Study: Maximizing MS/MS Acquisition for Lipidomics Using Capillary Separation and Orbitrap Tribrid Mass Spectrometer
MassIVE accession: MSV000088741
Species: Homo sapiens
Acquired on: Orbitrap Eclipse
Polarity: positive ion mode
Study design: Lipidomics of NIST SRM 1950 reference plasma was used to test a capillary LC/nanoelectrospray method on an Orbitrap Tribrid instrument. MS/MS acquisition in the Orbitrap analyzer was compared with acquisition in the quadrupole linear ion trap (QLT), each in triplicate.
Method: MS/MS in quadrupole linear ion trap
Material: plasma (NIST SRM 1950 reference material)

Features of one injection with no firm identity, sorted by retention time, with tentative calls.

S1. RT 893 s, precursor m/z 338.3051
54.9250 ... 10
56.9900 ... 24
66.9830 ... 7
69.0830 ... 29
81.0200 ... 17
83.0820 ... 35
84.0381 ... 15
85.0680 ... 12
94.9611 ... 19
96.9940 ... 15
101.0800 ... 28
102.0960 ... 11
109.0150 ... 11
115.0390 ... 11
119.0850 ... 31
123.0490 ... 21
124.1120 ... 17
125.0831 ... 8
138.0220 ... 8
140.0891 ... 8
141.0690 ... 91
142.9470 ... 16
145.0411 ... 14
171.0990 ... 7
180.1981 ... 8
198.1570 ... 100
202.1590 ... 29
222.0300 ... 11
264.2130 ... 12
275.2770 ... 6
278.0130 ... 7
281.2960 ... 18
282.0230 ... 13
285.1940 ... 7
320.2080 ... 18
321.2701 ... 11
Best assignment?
Tentative composition C21H40NO2+.

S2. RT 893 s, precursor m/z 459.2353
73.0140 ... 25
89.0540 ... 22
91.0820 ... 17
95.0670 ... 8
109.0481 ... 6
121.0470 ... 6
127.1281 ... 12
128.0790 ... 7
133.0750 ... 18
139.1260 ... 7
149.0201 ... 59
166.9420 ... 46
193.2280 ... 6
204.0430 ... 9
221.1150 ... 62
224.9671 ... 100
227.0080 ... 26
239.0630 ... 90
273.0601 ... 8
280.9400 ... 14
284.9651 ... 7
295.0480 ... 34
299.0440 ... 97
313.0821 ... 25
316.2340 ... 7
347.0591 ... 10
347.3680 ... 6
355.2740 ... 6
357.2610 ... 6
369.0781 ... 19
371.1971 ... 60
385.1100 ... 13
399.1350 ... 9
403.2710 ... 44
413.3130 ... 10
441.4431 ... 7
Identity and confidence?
Tentative composition C24H36NaO7+. Much of the strong signal is not assigned to this ion.

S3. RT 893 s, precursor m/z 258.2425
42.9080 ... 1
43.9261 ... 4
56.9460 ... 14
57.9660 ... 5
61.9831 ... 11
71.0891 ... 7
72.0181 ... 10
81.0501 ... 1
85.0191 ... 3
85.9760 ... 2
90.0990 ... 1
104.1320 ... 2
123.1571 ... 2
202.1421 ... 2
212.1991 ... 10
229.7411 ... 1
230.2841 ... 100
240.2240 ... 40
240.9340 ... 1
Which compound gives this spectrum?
The ion is C15H32NO2+. A better scan would help confirm this. Much of the strong signal is not assigned to this ion.

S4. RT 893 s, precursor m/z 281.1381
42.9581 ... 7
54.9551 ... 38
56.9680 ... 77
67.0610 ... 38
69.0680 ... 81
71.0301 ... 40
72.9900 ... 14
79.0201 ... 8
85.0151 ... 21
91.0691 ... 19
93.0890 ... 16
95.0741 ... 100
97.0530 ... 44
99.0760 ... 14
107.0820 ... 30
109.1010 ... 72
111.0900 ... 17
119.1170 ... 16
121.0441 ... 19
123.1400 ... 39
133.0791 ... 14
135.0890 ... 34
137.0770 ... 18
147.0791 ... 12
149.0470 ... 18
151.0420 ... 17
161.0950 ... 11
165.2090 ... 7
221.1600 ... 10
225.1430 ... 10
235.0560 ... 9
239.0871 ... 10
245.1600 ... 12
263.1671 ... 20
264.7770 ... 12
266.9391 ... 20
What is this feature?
Losses from the precursor: HCl to 245.1600.

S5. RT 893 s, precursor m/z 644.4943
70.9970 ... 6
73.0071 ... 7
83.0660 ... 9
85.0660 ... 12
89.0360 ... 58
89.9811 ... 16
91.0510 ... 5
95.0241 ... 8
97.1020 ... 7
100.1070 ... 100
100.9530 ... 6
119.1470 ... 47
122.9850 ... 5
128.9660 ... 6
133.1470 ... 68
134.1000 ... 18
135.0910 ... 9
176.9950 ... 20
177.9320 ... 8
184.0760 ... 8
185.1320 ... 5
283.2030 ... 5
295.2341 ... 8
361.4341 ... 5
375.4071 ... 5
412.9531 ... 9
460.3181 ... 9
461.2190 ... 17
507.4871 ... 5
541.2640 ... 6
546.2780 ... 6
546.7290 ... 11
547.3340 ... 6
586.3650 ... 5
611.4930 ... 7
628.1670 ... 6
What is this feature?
The ion is C32H70NO11+. A better scan would help confirm this. Much of the strong signal is not assigned to this ion.

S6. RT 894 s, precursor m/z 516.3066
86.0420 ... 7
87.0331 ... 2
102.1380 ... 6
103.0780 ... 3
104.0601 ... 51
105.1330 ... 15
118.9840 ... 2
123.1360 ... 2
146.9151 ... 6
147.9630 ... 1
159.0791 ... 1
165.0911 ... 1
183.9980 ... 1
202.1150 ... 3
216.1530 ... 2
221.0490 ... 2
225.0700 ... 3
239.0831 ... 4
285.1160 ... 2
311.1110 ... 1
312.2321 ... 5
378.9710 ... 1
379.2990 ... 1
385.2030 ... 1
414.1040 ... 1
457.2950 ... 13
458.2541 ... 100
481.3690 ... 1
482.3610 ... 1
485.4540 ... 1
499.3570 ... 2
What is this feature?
Tentative composition C24H48NNaO7P+. A better scan would help confirm this. Much of the strong signal is not assigned to this ion.

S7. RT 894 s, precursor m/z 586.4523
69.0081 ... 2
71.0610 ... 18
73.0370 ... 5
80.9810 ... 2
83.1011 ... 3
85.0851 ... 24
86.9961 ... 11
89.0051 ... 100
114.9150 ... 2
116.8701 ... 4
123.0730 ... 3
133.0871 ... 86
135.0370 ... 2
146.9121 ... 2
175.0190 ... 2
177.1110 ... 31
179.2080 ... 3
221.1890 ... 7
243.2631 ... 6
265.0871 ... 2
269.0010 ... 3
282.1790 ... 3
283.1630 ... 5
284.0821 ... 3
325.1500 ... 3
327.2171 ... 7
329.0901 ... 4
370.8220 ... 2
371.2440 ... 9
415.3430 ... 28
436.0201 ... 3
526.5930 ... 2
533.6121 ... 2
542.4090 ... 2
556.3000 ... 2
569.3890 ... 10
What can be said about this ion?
Tentative composition C29H64NO10+.

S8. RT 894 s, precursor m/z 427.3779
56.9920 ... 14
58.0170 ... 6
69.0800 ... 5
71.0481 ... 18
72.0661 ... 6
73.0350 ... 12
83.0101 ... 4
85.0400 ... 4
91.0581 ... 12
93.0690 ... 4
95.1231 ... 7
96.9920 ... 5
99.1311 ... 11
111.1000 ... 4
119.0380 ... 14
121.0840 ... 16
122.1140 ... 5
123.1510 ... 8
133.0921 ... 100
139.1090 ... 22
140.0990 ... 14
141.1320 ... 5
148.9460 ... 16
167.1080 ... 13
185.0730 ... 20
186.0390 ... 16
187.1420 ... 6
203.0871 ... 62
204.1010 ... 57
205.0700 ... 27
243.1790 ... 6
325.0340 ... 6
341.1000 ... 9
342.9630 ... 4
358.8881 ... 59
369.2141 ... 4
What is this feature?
The ion is C26H51O4+. A better scan would help confirm this. Much of the strong signal is not assigned to this ion.

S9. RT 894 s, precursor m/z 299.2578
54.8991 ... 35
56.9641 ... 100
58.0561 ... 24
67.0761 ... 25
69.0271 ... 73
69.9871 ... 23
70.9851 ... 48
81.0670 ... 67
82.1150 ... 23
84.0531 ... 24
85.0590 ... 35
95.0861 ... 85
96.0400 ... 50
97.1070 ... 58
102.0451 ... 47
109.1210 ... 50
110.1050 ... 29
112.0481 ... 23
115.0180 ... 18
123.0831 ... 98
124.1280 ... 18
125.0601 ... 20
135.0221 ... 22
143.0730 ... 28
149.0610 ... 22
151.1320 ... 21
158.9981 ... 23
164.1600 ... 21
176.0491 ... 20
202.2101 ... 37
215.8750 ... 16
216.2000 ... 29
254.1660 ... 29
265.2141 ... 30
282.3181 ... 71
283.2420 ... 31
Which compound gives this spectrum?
Tentative composition C18H35O3+. Much of the strong signal is not assigned to this ion.

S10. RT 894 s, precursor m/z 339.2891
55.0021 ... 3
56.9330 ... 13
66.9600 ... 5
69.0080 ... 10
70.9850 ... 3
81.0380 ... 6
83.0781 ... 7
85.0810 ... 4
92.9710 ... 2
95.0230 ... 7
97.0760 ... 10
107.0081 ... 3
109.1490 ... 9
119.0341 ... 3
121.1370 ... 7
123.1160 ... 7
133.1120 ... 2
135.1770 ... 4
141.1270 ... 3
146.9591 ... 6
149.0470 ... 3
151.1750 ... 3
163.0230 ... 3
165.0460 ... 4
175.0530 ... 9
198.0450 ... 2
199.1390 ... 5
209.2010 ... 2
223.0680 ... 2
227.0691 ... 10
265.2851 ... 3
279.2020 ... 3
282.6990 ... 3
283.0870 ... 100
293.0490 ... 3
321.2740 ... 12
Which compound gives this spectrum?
No annotation.

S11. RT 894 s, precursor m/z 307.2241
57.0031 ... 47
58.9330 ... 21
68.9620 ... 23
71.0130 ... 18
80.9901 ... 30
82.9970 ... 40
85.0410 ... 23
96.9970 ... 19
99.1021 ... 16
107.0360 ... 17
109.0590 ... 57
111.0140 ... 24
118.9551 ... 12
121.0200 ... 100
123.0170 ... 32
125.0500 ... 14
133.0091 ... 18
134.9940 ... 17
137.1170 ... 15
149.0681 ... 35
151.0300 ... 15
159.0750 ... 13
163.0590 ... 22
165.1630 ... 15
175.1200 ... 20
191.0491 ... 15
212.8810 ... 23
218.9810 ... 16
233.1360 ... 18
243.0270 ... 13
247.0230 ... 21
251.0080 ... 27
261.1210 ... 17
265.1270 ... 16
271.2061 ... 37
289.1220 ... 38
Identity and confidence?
Not annotated.

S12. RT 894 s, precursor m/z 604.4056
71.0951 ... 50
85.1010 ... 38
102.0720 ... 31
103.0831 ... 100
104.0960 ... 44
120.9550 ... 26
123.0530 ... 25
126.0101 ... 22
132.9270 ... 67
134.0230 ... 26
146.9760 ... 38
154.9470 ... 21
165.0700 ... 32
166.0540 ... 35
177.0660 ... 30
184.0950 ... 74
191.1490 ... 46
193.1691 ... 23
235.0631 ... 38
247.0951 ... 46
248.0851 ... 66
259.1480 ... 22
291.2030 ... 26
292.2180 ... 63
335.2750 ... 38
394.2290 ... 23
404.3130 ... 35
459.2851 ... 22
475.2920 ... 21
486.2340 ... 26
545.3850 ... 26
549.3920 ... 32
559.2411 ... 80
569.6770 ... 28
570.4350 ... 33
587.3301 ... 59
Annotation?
No confident match or formula.

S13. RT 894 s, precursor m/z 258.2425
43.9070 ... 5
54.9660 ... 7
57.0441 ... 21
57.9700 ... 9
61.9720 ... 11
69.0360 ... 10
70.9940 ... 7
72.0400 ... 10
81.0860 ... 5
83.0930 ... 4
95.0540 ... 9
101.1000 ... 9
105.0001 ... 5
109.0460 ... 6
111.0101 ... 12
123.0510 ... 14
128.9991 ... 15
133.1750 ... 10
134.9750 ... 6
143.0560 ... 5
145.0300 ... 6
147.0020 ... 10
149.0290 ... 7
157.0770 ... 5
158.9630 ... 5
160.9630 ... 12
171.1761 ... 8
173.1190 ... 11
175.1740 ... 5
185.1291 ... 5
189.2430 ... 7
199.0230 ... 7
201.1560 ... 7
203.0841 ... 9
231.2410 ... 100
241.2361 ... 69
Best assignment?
Tentative composition C15H32NO2+. Much of the strong signal is not assigned to this ion.

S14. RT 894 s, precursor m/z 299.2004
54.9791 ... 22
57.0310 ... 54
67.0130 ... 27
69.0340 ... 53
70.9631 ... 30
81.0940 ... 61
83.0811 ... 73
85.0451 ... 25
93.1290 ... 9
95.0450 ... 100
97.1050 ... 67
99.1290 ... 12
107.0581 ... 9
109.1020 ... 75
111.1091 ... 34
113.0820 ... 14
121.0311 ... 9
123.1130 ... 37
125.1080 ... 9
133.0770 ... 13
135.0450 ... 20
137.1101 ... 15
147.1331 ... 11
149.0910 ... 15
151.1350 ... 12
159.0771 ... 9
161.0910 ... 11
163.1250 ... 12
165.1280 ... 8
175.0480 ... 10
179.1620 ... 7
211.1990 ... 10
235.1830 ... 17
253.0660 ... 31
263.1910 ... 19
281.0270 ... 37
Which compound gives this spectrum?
Losses from the precursor: CH2O2 + H2O to 235.1830.

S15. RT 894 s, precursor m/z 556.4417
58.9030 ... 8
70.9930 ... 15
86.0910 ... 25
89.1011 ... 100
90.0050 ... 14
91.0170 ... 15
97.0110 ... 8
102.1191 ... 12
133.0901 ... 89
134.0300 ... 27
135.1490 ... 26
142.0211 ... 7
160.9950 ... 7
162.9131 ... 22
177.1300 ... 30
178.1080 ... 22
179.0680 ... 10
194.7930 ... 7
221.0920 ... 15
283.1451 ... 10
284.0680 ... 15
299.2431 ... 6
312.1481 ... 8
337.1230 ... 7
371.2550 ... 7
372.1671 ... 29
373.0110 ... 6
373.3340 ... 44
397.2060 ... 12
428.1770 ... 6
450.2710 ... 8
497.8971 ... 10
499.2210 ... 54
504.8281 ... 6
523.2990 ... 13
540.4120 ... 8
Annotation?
Tentative composition C28H62NO9+. Much of the strong signal is not assigned to this ion.

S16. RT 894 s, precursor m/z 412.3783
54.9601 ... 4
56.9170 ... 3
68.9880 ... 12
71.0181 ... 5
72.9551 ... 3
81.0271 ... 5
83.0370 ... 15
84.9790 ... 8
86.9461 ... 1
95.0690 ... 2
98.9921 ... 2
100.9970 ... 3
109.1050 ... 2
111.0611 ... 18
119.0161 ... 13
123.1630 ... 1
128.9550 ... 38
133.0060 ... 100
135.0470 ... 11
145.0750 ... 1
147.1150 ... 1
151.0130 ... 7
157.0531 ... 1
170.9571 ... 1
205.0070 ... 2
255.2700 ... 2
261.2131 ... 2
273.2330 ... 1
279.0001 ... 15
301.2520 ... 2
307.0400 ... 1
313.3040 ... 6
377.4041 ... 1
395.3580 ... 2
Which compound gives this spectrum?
The ion is C25H50NO3+. A better scan would help confirm this. Much of the strong signal is not assigned to this ion.
